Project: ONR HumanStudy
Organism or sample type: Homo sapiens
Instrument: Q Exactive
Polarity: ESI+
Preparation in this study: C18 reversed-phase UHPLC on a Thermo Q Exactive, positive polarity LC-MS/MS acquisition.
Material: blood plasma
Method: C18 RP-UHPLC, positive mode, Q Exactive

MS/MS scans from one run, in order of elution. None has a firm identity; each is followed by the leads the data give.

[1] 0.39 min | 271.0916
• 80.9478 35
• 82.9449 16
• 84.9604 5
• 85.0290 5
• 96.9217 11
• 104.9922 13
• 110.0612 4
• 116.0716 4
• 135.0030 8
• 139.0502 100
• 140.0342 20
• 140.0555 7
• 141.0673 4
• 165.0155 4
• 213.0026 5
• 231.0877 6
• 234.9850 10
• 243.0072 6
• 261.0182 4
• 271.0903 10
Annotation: Ion formula probably C9H16N2NaO6+. This spectrum alone may not be enough to confirm it. Estimated probability 0.58.
Peaks:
  271.0903: C9H16N2NaO6+ (precursor)
  165.0155: C6H6NaO4+
  140.0342: C6H6NO3+
  139.0502: C6H7N2O2+
  135.0030: C2H3N2O5+
  116.0716: C5H10NO2+
  85.0290: C4H5O2+
Chance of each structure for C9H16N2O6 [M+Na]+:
  0.10 gamma-glutamylthreonine, CC(O)C(NC(=O)CCC(N)C(=O)O)C(=O)O
  0.90 none of these

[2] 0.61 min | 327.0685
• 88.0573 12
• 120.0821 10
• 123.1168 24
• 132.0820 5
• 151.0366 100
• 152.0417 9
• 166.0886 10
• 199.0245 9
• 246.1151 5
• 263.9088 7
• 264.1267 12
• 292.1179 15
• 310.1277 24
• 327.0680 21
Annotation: Ion C12H16NaO9+, likely [M+Na]+ of C12H16O9; structure open. Estimated probability 0.81.
Peaks:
  327.0680: C12H16NaO9+ (precursor)
  199.0245: C8H7O6+
  151.0366: C6H8NaO3+

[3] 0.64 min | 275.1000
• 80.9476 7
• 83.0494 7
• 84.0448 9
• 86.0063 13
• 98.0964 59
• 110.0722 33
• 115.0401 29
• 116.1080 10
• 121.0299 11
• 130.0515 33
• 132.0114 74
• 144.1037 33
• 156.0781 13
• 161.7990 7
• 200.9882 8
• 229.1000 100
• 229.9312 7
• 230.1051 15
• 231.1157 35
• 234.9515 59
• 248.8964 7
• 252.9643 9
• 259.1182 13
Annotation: Ion formula probably C12H16N2NaO4+. Another ion of the same compound would help confirm this. Some main peaks are unassigned, so the spectrum may be mixed.

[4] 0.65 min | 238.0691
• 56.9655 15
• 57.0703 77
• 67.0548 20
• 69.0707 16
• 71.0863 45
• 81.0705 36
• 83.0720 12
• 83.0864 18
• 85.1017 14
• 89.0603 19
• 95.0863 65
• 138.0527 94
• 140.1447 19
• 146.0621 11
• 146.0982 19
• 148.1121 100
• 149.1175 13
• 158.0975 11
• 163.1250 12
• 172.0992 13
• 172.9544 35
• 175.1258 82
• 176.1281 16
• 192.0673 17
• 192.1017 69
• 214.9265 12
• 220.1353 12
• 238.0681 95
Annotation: Ion formula probably C9H13NNaO5+. Another ion of the same compound would help confirm this.

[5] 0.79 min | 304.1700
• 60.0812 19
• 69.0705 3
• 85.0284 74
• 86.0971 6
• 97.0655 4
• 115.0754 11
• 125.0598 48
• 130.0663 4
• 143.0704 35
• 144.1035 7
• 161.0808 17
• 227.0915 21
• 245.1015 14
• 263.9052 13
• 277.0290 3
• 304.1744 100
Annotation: Small ions: 143.0704 C7H11O3+, 125.0598 C7H9O2+, 115.0754 C6H11O2+, 86.0971 C5H12N+, 85.0284 C4H5O2+, 60.0812 C3H10N+. Often a marker: 85.0284 (the acylcarnitine marker); isomers are possible.

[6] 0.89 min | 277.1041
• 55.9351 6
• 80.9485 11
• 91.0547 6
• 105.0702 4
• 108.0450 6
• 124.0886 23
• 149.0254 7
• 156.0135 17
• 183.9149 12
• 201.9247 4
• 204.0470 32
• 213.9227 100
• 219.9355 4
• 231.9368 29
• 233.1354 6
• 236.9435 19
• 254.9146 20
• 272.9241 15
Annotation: Small ions: 108.0450 C6H6NO+, 91.0547 C7H7+.

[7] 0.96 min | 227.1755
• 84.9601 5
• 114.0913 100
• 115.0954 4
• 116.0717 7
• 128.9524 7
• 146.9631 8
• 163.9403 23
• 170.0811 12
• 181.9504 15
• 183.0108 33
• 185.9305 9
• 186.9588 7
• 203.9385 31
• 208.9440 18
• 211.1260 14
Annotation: Ion formula probably C12H23N2O2+. Some main peaks are unassigned, so the spectrum may be mixed.

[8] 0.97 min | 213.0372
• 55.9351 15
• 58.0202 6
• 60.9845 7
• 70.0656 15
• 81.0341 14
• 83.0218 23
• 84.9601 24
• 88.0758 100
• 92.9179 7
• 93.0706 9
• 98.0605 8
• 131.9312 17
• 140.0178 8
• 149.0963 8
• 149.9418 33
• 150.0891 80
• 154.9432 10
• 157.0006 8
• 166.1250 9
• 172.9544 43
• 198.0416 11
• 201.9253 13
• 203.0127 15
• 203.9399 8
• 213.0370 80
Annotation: Small ions: 81.0341 C5H5O+.
